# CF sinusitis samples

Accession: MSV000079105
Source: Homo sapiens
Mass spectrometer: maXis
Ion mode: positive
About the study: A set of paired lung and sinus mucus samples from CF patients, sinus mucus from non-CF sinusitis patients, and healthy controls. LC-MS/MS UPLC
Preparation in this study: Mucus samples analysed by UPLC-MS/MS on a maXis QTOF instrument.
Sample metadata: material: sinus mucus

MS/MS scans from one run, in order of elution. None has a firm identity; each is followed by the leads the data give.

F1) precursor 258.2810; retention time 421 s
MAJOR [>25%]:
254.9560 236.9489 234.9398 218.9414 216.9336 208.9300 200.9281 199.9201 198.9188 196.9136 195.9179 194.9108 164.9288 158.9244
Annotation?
Tentative composition C16H36NO+. Some main peaks are unassigned, so the spectrum may be mixed.

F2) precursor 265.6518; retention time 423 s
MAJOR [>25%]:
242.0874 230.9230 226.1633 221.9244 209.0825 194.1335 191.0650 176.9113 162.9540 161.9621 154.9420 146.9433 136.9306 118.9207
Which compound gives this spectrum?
Reads as inorganic or metal-containing ion. (p = 0.65)

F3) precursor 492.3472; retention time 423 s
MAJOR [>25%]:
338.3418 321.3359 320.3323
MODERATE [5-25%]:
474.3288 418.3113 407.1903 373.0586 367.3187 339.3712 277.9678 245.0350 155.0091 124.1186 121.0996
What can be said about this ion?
Tentative composition C25H51NO6P+. This scan alone may not settle the call.
